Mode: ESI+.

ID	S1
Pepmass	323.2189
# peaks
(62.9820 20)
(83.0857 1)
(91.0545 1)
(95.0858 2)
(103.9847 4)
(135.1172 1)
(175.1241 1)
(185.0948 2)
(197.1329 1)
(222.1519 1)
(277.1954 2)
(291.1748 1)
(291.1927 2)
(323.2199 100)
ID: By mass alone: 95.0858 C7H11+, 91.0545 C7H7+, 83.0857 C6H11+. Retention time: 20.4 min.

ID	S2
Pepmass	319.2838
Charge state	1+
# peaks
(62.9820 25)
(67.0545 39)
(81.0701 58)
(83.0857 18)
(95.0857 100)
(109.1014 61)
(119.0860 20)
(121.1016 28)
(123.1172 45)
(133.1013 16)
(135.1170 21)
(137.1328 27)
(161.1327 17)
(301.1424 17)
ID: Peaks explained: 109.1014 C8H13+, 95.0857 C7H11+. Likely formula C18H38O4 ([M+H]+, ion C18H39O4+). Retention time: 20.5 min.

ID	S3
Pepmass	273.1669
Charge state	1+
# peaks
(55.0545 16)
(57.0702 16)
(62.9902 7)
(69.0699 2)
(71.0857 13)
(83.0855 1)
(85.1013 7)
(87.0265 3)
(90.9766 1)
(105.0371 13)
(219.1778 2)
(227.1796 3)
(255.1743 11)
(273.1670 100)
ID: By mass alone: 71.0857 C5H11+, 57.0702 C4H9+, 55.0545 C4H7+. Retention time: 20.6 min.

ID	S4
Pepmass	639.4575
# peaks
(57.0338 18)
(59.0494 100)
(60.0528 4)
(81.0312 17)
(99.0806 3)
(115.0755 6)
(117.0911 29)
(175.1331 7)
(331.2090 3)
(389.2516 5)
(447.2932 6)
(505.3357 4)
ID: By mass alone: 117.0911 C6H13O2+, 59.0494 C3H7O+, 57.0338 C3H5O+. Retention time: 20.7 min.

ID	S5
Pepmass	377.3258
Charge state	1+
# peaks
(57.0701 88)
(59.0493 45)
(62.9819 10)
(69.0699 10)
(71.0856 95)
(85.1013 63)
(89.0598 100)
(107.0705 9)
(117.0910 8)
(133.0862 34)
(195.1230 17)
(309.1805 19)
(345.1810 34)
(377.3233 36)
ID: Assigned ions: 195.1230 C8H19O5+, 85.1013 C6H13+, 71.0856 C5H11+, 69.0699 C5H9+, 59.0493 C3H7O+, 57.0701 C4H9+. Tentatively 2-[2-[2-(2-tridecoxyethoxy)ethoxy]ethoxy]ethanol, CCCCCCCCCCCCCOCCOCCOCCOCCO or a related isomer (C21H44O5, [M+H]+). Likely class: Organooxygen compounds. Retention time: 20.9 min.
Candidates for C21H44O5 [M+H]+, with the chance of each: 2-[2-[2-(2-tridecoxyethoxy)ethoxy]ethoxy]ethanol, CCCCCCCCCCCCCOCCOCCOCCOCCO 0.35; something else 0.65

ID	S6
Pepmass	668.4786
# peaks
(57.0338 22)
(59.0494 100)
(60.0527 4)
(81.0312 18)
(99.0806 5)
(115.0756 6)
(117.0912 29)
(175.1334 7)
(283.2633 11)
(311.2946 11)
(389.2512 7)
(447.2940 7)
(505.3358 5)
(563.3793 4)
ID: By mass alone: 117.0912 C6H13O2+, 59.0494 C3H7O+, 57.0338 C3H5O+. Retention time: 20.9 min.

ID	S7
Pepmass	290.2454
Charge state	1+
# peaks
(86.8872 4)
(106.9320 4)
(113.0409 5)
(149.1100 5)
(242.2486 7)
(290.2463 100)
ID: The ion is C17H33NNaO+. This ion alone may not settle the call. Retention time: 21.0 min.

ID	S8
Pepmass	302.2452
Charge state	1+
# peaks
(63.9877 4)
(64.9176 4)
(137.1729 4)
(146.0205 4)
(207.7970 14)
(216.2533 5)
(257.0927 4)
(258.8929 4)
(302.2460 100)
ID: The ion is C18H33NNaO+. This ion alone may not settle the call. Retention time: 21.1 min.

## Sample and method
MS platform: Q Exactive HF
Extract: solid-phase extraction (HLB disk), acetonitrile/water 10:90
Material: river surface water
Method: LC-HRMS Q Exactive HF, positive mode
Setting: river, Luxembourg monitoring
Title: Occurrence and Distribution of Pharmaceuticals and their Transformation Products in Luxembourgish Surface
